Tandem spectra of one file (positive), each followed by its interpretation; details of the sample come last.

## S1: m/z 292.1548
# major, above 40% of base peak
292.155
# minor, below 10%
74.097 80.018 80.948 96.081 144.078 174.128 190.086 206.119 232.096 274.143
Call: Ion formula probably C16H22NO4+. Retention time: 61 s.

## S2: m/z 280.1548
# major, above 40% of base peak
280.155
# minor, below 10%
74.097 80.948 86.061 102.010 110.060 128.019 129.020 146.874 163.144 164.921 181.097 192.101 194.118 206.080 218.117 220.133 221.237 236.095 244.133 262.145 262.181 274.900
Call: Ion formula probably C15H22NO4+. Retention time: 60 s.

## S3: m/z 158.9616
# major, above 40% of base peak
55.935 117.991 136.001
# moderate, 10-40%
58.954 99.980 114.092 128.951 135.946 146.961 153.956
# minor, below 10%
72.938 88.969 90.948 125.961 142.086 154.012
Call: Reads as inorganic or metal-containing ion. Confidence 0.80. Retention time: 62 s.

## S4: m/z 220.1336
# major, above 40% of base peak
220.133 [precursor]
# minor, below 10%
55.032 55.035 59.050 [C3H7O+] 60.045 [C2H6NO+] 64.016 69.070 [C5H9+] 72.045 [C3H6NO+] 74.061 [C3H8NO+] 83.049 [C5H7O+] 84.045 [C4H6NO+] 84.960 85.029 [C4H5O2+] 110.060 [C6H8NO+] 111.044 [C6H7O2+] 113.060 [C6H9O2+] 118.087 [C5H12NO2+] 126.055 [C6H8NO2+] 128.071 [C6H10NO2+] 146.081 162.091 170.081 170.118 [C9H16NO2+] 174.128 [C12H16N+] 176.107 [C11H14NO+] 188.091 188.126 202.122
Call: Ion formula probably C13H18NO2+. Confidence 0.82. Retention time: 62 s.

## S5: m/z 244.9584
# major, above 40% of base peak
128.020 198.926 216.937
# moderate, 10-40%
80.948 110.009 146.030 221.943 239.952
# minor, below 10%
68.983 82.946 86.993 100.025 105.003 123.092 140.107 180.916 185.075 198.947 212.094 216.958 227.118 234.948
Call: Reads as inorganic or metal-containing ion. Confidence 0.80. Retention time: 63 s.

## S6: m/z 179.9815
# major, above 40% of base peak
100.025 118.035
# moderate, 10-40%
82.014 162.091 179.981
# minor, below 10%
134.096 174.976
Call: Losses from the precursor: SO3 to 100.025. Retention time: 59 s.

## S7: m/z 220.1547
# major, above 40% of base peak
74.061 [C3H8NO+] 113.060 [C6H9O2+] 118.087 [C5H12NO2+]
# moderate, 10-40%
59.050 [C3H7O+] 64.017 69.071 [C5H9+] 81.034 [C5H5O+] 83.050 [C5H7O+] 84.045 [C4H6NO+] 85.066 [C5H9O+] 110.060 [C6H8NO+] 111.044 [C6H7O2+] 126.055 128.071 188.091 202.123
# minor, below 10%
60.045 [C2H6NO+] 71.050 [C4H7O+] 86.060 [C4H8NO+] 88.076 [C4H10NO+] 97.065 [C6H9O+] 101.096 [C6H13O+] 129.091 [C7H13O2+] 132.102 [C6H14NO2+] 170.082 174.127 176.106 197.991
Call: Ion formula probably C10H22NO4+. Confidence 0.79. Retention time: 60 s.

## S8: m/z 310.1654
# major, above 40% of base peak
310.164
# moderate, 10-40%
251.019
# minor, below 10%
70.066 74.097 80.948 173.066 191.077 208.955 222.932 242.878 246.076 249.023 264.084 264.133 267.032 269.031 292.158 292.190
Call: Ion formula probably C16H24NO5+. This scan alone may not settle the call. Retention time: 63 s.

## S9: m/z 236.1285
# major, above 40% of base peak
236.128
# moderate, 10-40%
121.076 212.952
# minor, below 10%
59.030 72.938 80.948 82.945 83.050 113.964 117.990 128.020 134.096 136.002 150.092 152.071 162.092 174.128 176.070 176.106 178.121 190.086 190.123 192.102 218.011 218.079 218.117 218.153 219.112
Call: Composition C13H18NO3+; not identified further. This scan alone may not settle the call. Retention time: 61 s.

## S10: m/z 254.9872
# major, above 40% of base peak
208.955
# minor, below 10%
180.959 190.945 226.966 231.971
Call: Reads as inorganic or metal-containing ion. Confidence 0.80. Retention time: 62 s.

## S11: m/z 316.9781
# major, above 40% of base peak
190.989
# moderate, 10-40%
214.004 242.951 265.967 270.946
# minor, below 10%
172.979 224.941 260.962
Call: Reads as inorganic or metal-containing ion. Confidence 0.80. Retention time: 59 s.

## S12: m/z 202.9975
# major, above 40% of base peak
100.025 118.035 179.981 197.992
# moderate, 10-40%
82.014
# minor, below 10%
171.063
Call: Likely magnesium adduct ion: MgC4H7N2O4S+. Confidence 0.50. Retention time: 63 s.

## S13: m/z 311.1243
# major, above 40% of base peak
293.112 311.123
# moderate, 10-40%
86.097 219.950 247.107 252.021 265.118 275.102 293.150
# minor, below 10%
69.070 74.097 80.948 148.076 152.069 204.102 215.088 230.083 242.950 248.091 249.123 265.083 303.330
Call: Composition C14H19N2O6+; not identified further. This scan alone may not settle the call. Retention time: 61 s.

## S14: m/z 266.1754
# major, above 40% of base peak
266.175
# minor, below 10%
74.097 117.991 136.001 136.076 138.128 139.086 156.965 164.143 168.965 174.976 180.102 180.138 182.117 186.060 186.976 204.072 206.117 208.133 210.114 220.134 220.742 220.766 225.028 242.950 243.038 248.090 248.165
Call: Ion formula probably C15H24NO3+. Retention time: 62 s.

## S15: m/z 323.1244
# major, above 40% of base peak
323.124 [precursor]
# moderate, 10-40%
74.097 [C4H12N+] 80.948 259.106 [C11H17NO6+•] 277.118 305.113 [C15H17N2O5+]
# minor, below 10%
65.992 115.013 117.070 [C9H9+] 182.958 219.113 [C12H15N2O2+] 237.973 258.958 270.252 305.077 305.148
Call: Composition C15H19N2O6+; not identified further. This scan alone may not settle the call. Confidence 0.94. Retention time: 63 s.

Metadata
Source given for the study: environmental samples
MS platform: Q Exactive
Run details: method: LC-MS/MS positive mode, Q Exactive; setting: shipboard incubation experiment; material: seawater dissolved organic matter (PPL extract)
Title: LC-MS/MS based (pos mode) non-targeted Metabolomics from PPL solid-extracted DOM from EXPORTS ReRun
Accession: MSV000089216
